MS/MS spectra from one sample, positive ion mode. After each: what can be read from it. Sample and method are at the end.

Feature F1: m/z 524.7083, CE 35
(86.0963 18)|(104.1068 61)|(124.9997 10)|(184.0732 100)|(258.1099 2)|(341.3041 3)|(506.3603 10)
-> By mass alone: 104.1068 C5H14NO+, 86.0963 C5H12N+. No formula scored well. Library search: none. The spectrum may be mixed. Retention 169 s.

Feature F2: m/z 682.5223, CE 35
(87.0439 21) C4H7O2+|(89.0595 100)|(93.9826 11)|(133.0858 44)|(159.8895 11)|(163.1887 12)|(177.1119 13)|(200.8691 14)|(249.8434 13)|(562.9417 12)|(639.1187 12)
-> Ion formula probably C39H72NO8+. Another ion of the same compound would help confirm this. The spectrum may be mixed. Retention 169 s.

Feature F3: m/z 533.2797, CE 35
(73.0284 9) C3H5O2+|(89.0595 29)|(107.0707 4) C4H11O3+|(119.9160 4)|(133.0857 21)|(177.1124 6)|(237.7645 4)|(253.0609 4) C14H9N2O3+|(322.8812 3)|(403.7217 3)|(423.2553 4) C30H33NO+•|(433.1554 5) C28H21N2O3+|(505.8578 4)|(533.2798 100) C35H37N2O3+ (precursor)
-> C35H37N2O3+; most likely C35H36N2O3 as [M+H]+. No structure assigned. This scan alone may not settle the call. The spectrum may be mixed. Retention 169 s.
Possible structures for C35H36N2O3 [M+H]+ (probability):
2-Anilino-3-methyl-6-(dibutylamino)fluoran, CCCCN(CCCC)c1ccc2c(c1)Oc1cc(C)c(Nc3ccccc3)cc1C21OC(=O)c2ccccc21 0.22
CCCCCCN(CC)c1ccc2c(c1)Oc1cc(C)c(Nc3ccccc3)cc1C21OC(=O)c2ccccc21 0.09
Cc1cc2c(cc1Nc1ccccc1)C1(OC(=O)c3ccccc31)c1ccc(N(CC(C)C)CC(C)C)cc1O2 0.05
CCCCN(CCCC)c1ccc2c(c1)Oc1cc(Nc3ccccc3)c(C)cc1C21OC(=O)c2ccccc21 0.03
not listed 0.61

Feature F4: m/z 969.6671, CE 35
(99.1166 1) C7H15+|(107.0491 1) C7H7O+|(232.7743 1)|(263.0336 2)|(349.6889 2)|(377.1269 2) C12H25O13+|(606.0051 2)|(685.6874 2)|(901.1681 2)|(969.6668 100) C48H98NaO17+ (precursor)
-> C48H98NaO17+; most likely C48H98O17 as [M+Na]+. No structure assigned. Class: Organooxygen compounds. Another ion of the same compound would help confirm this. Retention 170 s.

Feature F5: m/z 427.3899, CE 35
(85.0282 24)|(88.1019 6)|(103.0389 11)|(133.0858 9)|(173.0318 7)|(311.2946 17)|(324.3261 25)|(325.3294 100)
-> Ion formula probably C25H51N2O3+. This scan alone may not settle the call. Some main peaks are unassigned, so the spectrum may be mixed. Retention 170 s.

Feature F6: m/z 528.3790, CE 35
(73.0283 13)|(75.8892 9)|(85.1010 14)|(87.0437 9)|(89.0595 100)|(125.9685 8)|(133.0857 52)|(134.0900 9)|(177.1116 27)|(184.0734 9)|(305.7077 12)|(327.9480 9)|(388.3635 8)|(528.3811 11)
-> By mass alone: 89.0595 C4H9O2+, 87.0437 C4H7O2+, 85.1010 C6H13+, 73.0283 C3H5O2+. No formula scored well. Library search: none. Retention 171 s.

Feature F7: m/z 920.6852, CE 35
(100.1111 7)|(104.1068 9)|(117.0906 18) C6H13O2+|(133.0856 100)|(134.0891 22)|(151.9491 9)|(177.1118 43) C8H17O4+|(195.1342 11)|(233.2272 11)|(248.0637 10)|(313.3101 28) C20H41O2+|(314.3135 21)|(357.3380 14) C25H43N+•|(375.1430 12) C20H23O7+|(757.0279 12)|(904.6648 48)
-> Tentatively CCCCCCCCCCCCCCCCOCCOCCOCCOCCOCCOCCOCCOCCOCCOCCOCCOCCOCCOCCOCCO or a related isomer (C46H94O16, [M+NH4]+). Retention 171 s.
Possible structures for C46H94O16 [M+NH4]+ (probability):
CCCCCCCCCCCCCCCCOCCOCCOCCOCCOCCOCCOCCOCCOCCOCCOCCOCCOCCOCCOCCO 0.52
not listed 0.48

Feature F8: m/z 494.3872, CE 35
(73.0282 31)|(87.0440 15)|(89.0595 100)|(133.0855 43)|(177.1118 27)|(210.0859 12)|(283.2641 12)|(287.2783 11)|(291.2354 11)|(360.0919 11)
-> By mass alone: 89.0595 C4H9O2+, 87.0440 C4H7O2+, 73.0282 C3H5O2+. No formula scored well. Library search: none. Retention 172 s.

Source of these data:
Organism or sample type: Homo sapiens
Instrument: Obitrap ID-X Tribrid
Material: tibial bone
Method: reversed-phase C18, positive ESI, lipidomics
Time: 872 days post-mortem
Decomposition stage: Skeletonised
Clinical group: deceased body donor
Project: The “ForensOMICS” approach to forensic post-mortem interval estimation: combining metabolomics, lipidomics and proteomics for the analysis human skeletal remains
